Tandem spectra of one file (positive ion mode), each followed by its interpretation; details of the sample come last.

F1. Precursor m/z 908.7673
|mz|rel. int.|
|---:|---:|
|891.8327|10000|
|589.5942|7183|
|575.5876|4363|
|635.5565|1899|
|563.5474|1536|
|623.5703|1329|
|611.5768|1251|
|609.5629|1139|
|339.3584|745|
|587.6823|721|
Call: Ion formula probably C58H102NO6+. RT = 27.0 min

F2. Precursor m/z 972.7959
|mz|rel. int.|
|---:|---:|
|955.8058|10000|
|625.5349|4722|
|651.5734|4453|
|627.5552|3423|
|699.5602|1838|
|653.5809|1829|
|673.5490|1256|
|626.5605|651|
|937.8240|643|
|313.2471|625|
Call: Ion formula probably C63H106NO6+. RT = 27.0 min

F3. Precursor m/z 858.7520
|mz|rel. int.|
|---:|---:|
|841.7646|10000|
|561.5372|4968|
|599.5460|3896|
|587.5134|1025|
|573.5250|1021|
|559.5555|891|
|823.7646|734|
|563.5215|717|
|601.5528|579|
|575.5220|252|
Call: Ion formula probably C54H100NO6+. RT = 27.1 min

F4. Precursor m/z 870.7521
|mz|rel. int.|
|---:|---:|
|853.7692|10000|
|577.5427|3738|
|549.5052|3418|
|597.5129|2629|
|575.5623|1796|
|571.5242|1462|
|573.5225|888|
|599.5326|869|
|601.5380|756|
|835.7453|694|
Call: Ion formula probably C55H100NO6+. RT = 27.1 min

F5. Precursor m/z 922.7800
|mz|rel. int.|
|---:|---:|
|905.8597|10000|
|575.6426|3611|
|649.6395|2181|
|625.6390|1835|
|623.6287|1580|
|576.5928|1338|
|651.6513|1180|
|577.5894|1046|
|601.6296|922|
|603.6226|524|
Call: The ion is C59H104NO6+. This scan alone may not settle the call. RT = 27.1 min

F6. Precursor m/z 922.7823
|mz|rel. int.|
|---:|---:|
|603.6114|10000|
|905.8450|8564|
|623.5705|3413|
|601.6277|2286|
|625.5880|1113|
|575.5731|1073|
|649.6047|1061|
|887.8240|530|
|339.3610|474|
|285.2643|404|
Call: Ion formula probably C59H104NO6+. RT = 27.3 min

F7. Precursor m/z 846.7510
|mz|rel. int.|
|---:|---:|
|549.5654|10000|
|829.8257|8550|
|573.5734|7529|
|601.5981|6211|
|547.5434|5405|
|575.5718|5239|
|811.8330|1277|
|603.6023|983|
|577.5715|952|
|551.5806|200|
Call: Ion formula probably C53H100NO6+. RT = 27.3 min

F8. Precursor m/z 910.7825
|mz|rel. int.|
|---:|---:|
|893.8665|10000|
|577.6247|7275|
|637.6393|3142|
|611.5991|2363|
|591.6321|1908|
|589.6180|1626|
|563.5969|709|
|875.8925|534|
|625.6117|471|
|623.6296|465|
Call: Ion formula probably C58H104NO6+. RT = 27.4 min

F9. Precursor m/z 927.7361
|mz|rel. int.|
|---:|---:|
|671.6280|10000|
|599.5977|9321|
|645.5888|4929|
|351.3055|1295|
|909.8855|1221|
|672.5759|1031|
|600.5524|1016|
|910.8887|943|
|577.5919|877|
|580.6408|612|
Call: Ion formula probably C59H100NaO6+. RT = 27.4 min.
Peak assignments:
m/z 577.5919 C39H77O2+
m/z 599.5977 C38H79O4+
m/z 671.6280 C43H84NaO3+

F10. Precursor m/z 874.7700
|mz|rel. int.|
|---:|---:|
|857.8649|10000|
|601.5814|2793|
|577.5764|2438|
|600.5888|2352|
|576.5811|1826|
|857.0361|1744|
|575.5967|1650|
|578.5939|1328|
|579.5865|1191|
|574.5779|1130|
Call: Ion formula probably C55H102NO6+. The selected precursor is its M+2 isotope peak. RT = 27.4 min

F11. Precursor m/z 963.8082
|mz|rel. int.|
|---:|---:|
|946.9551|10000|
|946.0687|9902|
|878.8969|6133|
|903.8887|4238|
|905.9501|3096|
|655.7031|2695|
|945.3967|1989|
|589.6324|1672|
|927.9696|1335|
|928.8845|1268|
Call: Ion formula probably C61H107N2O6+. This ion alone may not settle the call. Some main peaks are unassigned, so the spectrum may be mixed. RT = 27.5 min

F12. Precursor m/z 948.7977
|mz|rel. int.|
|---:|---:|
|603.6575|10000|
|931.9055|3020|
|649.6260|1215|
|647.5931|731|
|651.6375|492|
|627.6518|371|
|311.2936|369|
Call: The ion is C61H106NO6+. This scan alone may not settle the call. RT = 27.5 min

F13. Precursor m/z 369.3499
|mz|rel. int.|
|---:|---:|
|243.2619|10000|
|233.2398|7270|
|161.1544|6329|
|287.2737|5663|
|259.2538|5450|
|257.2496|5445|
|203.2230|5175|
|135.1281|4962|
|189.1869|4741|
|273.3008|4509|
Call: The ion is C27H45+. This scan alone may not settle the call. Some main peaks are unassigned, so the spectrum may be mixed. RT = 27.6 min

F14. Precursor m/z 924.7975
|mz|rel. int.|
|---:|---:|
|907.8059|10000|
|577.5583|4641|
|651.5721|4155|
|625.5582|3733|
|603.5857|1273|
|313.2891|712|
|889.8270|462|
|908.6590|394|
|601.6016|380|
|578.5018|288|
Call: Ion formula probably C59H106NO6+. RT = 27.6 min

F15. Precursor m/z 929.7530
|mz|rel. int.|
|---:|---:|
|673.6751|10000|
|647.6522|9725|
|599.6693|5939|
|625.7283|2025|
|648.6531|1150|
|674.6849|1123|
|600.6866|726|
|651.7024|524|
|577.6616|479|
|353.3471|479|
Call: The ion is C59H102NaO6+. This scan alone may not settle the call. RT = 27.6 min

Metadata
Species: Homo sapiens
Instrument: LTQ Velos ETD
Clinical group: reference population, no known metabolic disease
Material: blood plasma
Method: LC-MS/MS lipidomics positive mode
Dataset: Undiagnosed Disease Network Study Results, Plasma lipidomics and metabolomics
